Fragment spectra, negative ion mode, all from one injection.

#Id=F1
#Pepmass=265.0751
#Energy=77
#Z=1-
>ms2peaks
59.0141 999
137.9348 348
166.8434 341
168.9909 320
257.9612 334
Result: The ion is C10H17O6S-. A better scan would help confirm this. Some main peaks are unassigned, so the spectrum may be mixed. RT 975 s.

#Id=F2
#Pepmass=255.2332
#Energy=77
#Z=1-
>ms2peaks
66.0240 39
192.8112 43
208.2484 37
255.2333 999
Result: The ion is C16H31O2-. A better scan would help confirm this. RT 977 s.

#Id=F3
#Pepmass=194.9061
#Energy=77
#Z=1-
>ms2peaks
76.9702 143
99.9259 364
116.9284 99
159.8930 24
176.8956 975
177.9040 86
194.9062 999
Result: Reads as inorganic or metal-containing ion. (p = 0.80). RT 973 s.

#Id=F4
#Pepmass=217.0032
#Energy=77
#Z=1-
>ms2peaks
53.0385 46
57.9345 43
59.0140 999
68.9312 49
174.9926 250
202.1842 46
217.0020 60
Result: Precursor loses C2H2O to 174.9926. Tentative formulas, best first: C4H11O6P2-, score 0.59; C5H5N4O4S-, score 0.40. If right, neutral C4H12O6P2, [M-H]-. Under C4H11O6P2-: fragments: 174.9926 C2H9O5P2-, 59.0140 C2H3O2-. RT 978 s.

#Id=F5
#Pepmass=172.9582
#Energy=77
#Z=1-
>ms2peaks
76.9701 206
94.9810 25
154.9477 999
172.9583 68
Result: Reads as inorganic or metal-containing ion. (p = 0.80). RT 978 s.

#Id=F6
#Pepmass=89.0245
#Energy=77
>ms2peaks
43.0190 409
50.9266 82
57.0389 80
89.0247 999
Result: Best ion formula, uncertain: C3H5O3-. (p = 0.89). RT 974 s.
Fragment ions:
  89.0247 C3H5O3- precursor
  43.0190 C2H3O- (loss of CH2O2)

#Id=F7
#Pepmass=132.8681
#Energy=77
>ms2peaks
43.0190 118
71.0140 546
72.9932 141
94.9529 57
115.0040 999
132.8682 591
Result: Unknown. The spectrum may be mixed. RT 972 s.

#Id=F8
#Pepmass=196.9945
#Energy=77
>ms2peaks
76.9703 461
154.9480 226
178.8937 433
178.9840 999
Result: Reads as inorganic or metal-containing ion. (p = 0.80). RT 973 s.

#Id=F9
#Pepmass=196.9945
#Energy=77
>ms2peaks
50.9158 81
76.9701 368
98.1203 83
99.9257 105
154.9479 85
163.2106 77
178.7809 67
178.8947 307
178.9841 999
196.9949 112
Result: Reads as inorganic or metal-containing ion. (p = 0.80). RT 977 s.

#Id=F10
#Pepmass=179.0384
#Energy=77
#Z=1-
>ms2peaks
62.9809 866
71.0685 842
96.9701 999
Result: Best ion formula, uncertain: C6H11O4S-. A better scan would help confirm this. Some main peaks are unassigned, so the spectrum may be mixed. RT 974 s.

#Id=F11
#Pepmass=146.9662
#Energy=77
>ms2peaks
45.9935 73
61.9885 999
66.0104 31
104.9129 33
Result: Reads as inorganic or metal-containing ion. A better scan would help confirm this. (p = 0.77). RT 973 s.

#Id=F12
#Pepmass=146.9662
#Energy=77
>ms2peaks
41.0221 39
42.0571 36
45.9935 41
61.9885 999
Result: Reads as inorganic or metal-containing ion. A better scan would help confirm this. (p = 0.78). RT 977 s.

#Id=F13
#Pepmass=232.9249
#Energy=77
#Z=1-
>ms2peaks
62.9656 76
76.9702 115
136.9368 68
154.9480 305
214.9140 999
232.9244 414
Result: Reads as inorganic or metal-containing ion. (p = 0.80). RT 974 s.

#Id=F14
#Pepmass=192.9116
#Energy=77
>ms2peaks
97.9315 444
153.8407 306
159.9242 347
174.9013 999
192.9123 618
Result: Reads as inorganic or metal-containing ion. (p = 0.65). RT 977 s.

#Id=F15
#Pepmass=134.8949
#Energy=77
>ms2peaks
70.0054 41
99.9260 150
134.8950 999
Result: Reads as inorganic or metal-containing ion. A better scan would help confirm this. (p = 0.78). RT 975 s.

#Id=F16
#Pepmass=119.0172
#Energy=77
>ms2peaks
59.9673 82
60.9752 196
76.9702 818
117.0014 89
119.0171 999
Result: Best ion formula, uncertain: C4H7O2S-. Class: Sulfonyls. (p = 0.51). RT 972 s.
Fragment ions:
  119.0171 C4H7O2S- precursor
  76.9702 CHO2S- (loss of C3H6)
  60.9752 CHOS- (loss of C3H6O)

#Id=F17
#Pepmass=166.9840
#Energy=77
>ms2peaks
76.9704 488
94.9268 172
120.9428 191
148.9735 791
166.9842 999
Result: Reads as inorganic or metal-containing ion. (p = 0.80). RT 974 s.

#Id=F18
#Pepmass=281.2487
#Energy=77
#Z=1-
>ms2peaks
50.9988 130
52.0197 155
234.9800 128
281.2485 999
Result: The ion is C18H33O2-. A better scan would help confirm this. RT 973 s.

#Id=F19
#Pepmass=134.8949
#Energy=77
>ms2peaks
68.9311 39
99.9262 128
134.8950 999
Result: Reads as inorganic or metal-containing ion. A better scan would help confirm this. (p = 0.78). RT 972 s.

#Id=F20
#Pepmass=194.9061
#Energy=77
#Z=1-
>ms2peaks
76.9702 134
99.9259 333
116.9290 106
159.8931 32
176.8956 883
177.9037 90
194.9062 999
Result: Reads as inorganic or metal-containing ion. (p = 0.80). RT 976 s.

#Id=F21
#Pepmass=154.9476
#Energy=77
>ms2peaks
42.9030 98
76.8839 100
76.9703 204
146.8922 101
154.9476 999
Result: Best ion formula, uncertain: C2H3O4S2-. The spectrum may be mixed. RT 972 s.

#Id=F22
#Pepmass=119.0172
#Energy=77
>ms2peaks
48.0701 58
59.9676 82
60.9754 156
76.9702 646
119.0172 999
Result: Best ion formula, uncertain: C4H7O2S-. (p = 0.51). RT 976 s.
Fragment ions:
  119.0172 C4H7O2S- precursor
  76.9702 CHO2S- (loss of C3H6)
  60.9754 CHOS- (loss of C3H6O)

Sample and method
MS platform: Thermo Orbitrap Exploris 240
Run type: blank
This injection: material: Bacterial cells
Study: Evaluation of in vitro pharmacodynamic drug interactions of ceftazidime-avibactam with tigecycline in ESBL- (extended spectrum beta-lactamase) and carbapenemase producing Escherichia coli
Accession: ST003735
